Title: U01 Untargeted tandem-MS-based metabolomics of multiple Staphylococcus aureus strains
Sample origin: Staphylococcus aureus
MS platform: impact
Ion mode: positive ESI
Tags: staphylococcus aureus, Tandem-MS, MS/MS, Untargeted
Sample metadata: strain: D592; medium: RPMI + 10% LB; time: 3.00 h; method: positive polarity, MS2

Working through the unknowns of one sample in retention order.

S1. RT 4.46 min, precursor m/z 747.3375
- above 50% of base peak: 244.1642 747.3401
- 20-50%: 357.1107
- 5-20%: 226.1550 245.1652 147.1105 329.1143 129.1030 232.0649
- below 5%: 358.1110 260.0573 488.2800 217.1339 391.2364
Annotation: Fragments with one fitting formula: 129.1030 C6H13N2O+. Ranked ion formulas (unconfirmed): C43H47N4O8+ (94% of fragment height). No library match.

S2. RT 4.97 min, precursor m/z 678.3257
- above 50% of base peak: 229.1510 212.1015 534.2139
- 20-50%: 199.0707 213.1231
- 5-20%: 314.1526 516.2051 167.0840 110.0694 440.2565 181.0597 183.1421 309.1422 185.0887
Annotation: No confident formula. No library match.

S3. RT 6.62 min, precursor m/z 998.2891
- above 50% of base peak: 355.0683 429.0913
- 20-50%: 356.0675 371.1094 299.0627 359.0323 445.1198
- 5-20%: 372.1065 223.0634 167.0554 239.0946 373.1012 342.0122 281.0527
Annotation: Reads as siloxane background ion. A better scan would help confirm this.

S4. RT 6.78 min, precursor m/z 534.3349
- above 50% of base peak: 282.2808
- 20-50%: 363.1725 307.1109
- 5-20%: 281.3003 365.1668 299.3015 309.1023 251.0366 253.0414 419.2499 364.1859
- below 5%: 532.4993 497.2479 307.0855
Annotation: Composition C30H49NO5P+; not identified further. A better scan would help confirm this.
